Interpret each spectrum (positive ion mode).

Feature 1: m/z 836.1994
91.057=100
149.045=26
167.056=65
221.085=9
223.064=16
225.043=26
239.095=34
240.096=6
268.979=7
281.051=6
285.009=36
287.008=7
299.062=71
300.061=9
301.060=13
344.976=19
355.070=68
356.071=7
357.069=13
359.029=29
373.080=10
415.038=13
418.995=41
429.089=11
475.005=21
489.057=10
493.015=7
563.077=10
Likely siloxane background ion. Retention time: 13.0 min.

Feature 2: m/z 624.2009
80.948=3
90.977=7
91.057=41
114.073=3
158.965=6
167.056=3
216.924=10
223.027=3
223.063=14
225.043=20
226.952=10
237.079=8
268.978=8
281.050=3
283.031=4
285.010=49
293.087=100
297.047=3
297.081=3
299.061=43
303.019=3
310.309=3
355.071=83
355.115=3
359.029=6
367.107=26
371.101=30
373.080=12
Likely siloxane background ion. Retention time: 13.0 min.

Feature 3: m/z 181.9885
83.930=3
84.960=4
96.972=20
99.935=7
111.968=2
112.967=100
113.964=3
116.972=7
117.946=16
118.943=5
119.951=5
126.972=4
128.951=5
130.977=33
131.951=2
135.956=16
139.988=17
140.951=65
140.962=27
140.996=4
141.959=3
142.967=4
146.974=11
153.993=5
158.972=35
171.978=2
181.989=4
Likely inorganic or metal-containing ion. Retention time: 13.2 min.

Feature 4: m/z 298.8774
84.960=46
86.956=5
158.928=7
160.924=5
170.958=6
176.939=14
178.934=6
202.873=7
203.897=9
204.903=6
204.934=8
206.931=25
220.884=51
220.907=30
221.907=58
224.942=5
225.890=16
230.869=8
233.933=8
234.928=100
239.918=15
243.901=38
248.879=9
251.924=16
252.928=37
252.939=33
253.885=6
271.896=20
Likely inorganic or metal-containing ion. Retention time: 13.2 min.

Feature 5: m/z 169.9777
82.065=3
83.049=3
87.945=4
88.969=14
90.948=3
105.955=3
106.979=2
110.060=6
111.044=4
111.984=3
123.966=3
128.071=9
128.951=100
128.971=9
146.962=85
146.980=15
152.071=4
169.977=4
Likely inorganic or metal-containing ion. Retention time: 13.5 min.

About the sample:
Organism listed for the study: Coral reef
Setting: coral reef, Mo'orea (mesocosm incubation)
Material: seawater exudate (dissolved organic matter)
Study: IIN - Coral Reef Metabolites Moorea
